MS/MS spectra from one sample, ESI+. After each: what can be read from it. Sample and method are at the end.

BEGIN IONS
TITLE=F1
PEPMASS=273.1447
84.0439 39 C4H6NO+ loss of C8H15NO4
84.0815 48 C5H10N+ loss of C7H11NO5
86.0961 100 C5H12N+ loss of C7H9NO5
87.1006 13
96.0444 12 C5H6NO+ loss of C7H15NO4
102.0544 12 C4H8NO2+ loss of C8H13NO3
110.0706 12
111.0560 38 C5H7N2O+ loss of C7H14O4
114.0553 92 C5H8NO2+ loss of C7H13NO3
128.0721 12 C6H10NO2+ loss of C6H11NO3
128.1070 28 C7H14NO+ loss of C5H7NO4
130.0497 89 C5H8NO3+ loss of C7H13NO2
130.0871 16 C6H12NO2+ loss of C6H9NO3
139.0510 14 C6H7N2O2+ loss of C6H14O3
142.0509 23 C6H8NO3+ loss of C6H13NO2
142.1225 17 C8H16NO+ loss of C4H5NO4
153.0662 60 C7H9N2O2+ loss of C5H12O3
158.1158 19
158.1529 19 C9H20NO+ loss of C3HNO4
160.0604 36 C6H10NO4+ loss of C6H11NO
171.0765 47 C7H11N2O3+ loss of C5H10O2
199.0714 59 C8H11N2O4+ loss of C4H10O
END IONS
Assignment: Ion formula probably C12H21N2O5+. Estimated probability 0.54. It comes off at 41 s.

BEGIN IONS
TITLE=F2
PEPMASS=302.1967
81.0703 17 C6H9+
84.0810 21 C5H10N+
85.0643 7 C5H9O+
95.0855 7 C7H11+
102.0907 100 C5H12NO+
113.0596 9 C6H9O2+ loss of C9H19NO3
123.1174 61 C9H15+ loss of C6H13NO5
127.1234 8
128.1073 34 C7H14NO+ loss of C8H14O4
141.1019 15
142.0858 9 C7H12NO2+ loss of C8H16O3
144.1007 22 C7H14NO2+ loss of C8H14O3
168.1002 7 C9H14NO2+ loss of C6H14O3
168.1394 7 C10H18NO+ loss of C5H10O4
177.0638 7
184.1340 7 C10H18NO2+ loss of C5H10O3
195.0903 8
197.1642 8
198.1120 7 C10H16NO3+ loss of C5H12O2
223.1477 11
225.1640 13
302.1963 23 C15H28NO5+ precursor
END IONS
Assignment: Ion formula probably C15H28NO5+. Estimated probability 0.57. It comes off at 52 s.
Chance of each structure for C15H27NO5 [M+H]+: CC1(C)CC(OC(=O)CCC(=O)O)CC(C)(C)N1CCO, p=0.15 | CCON1C(C)(C)CC(OC(=O)CCC(=O)O)CC1(C)C, p=0.06 | not listed, p=0.79

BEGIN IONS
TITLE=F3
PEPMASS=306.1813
70.0652 8 C4H8N+
84.0804 41 C5H10N+
96.0805 59 C6H10N+
98.0602 9 C5H8NO+
113.1069 11 C6H13N2+ loss of C10H11NO3
120.0808 25 C8H10N+ loss of C8H14N2O3
125.0705 23 C6H9N2O+ loss of C10H15NO2
126.0921 14 C7H12NO+ loss of C9H12N2O2
128.1069 9 C7H14NO+ loss of C9H10N2O2
132.0809 12 C9H10N+ loss of C7H14N2O3
136.0758 4 C8H10NO+ loss of C8H14N2O2
142.0866 7 C7H12NO2+ loss of C9H12N2O
154.0859 7 C8H12NO2+ loss of C8H12N2O
159.1121 6 C7H15N2O2+ loss of C9H9NO
166.0872 7 C9H12NO2+ loss of C7H12N2O
167.1183 40 C9H15N2O+ loss of C7H9NO2
186.1479 11 C10H20NO2+ loss of C6H4N2O
187.1510 13
195.1133 100 C10H15N2O2+ loss of C6H9NO
196.1147 7
243.1519 5
289.1536 40 C16H21N2O3+ loss of NH3
END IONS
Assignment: Ion formula probably C16H24N3O3+. Estimated probability 0.53. It comes off at 33 s.

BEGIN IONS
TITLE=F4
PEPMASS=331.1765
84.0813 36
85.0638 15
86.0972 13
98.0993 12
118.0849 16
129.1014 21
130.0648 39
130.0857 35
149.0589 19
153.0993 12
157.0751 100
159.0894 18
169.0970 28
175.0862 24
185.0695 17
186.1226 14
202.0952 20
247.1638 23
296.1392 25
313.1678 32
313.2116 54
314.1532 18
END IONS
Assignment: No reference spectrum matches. Formula: undetermined. Mass differences fit H2O to 313.1678, H2O + NH3 to 296.1392. By mass alone: 118.0849 C5H12NO2+, 86.0972 C5H12N+, 84.0813 C5H10N+. Often a marker: 84.0813 (lysine or pipecolate immonium); isomers are possible. It comes off at 53 s.

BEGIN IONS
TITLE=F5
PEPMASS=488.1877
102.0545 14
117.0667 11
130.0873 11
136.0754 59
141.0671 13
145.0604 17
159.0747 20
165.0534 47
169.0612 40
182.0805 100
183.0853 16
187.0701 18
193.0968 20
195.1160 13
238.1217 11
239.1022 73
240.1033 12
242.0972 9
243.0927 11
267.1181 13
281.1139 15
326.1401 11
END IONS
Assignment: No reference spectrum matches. Formula: undetermined. By mass alone: 102.0545 C4H8NO2+. It comes off at 37 s.

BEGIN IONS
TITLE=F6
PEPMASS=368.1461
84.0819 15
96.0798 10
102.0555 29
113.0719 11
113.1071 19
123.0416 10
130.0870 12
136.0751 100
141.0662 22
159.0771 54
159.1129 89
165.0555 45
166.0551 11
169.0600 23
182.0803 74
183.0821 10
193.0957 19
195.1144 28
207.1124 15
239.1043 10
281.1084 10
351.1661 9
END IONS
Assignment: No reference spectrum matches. Tentative formulas, best first: C16H22N3O7+ (score 0.23, explains 94%). Mass differences fit C5H7NO3 to 239.1043. By mass alone: 113.1071 C6H13N2+, 113.0719 C5H9N2O+, 102.0555 C4H8NO2+, 84.0819 C5H10N+. Often a marker: 84.0819 (lysine or pipecolate immonium); isomers are possible. It comes off at 39 s.

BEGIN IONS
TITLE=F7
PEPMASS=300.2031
70.0657 24 C4H8N+
84.0802 68 C5H10N+
86.0964 71 C5H12N+
98.0968 20 C6H12N+
112.0863 18 C5H10N3+ loss of C8H16N2O3
116.0706 27 C5H10NO2+ loss of C8H16N4O
121.0645 21 C8H9O+ loss of C5H17N5O2
124.0748 18 C7H10NO+ loss of C6H16N4O2
127.0872 20 C6H11N2O+ loss of C7H15N3O2
128.0702 41 C6H10NO2+ loss of C7H16N4O
158.0931 49 C6H12N3O2+ loss of C7H14N2O
170.0927 24 C7H12N3O2+ loss of C6H14N2O
175.1198 34 C6H15N4O2+ loss of C7H11NO
176.1045 22 C6H14N3O3+ loss of C7H12N2
196.0709 31
201.1023 19
209.1275 18 C11H17N2O2+ loss of C2H9N3O
239.1376 20
241.1561 17 C12H21N2O3+ loss of CH5N3
253.1662 24 C12H21N4O2+ loss of CH5NO
256.1280 19
300.2013 100 C13H26N5O3+ precursor
END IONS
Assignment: Ion formula probably C13H26N5O3+. Estimated probability 0.56. It comes off at 25 s.

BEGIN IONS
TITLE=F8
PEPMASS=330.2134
70.0648 7 C4H8N+
84.0807 12 C5H10N+
112.0859 11 C5H10N3+
116.0707 19 C5H10NO2+
120.0807 29 C8H10N+
128.0693 9
128.1069 100 C7H14NO+
130.0980 9 C5H12N3O+
132.0788 11
149.0613 9 C9H9O2+ loss of C5H19N5O2
158.0901 19
166.0939 8
175.1187 61 C6H15N4O2+ loss of C8H13NO2
178.0974 26 C9H12N3O+ loss of C5H16N2O3
186.1482 21 C10H20NO2+ loss of C4H8N4O2
224.1037 28
229.1291 26 C9H17N4O3+ loss of C5H11NO
243.1455 16 C10H19N4O3+ loss of C4H9NO
264.1214 12
284.1239 33
312.2010 9 C14H26N5O3+ loss of H2O
330.2128 41 C14H28N5O4+ precursor
END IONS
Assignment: Ion C14H28N5O4+, likely [M+H]+ of C14H27N5O4; structure open. Estimated probability 0.86. It comes off at 28 s.

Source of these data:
Species: Homo sapiens
MS platform: maXis
This injection: method: C18 RP-UHPLC, positive ESI, Bruker maXis Impact HD; material: feces (swab extract); extract: 90% ethanol, resuspended in 50% methanol
Study: feeding study
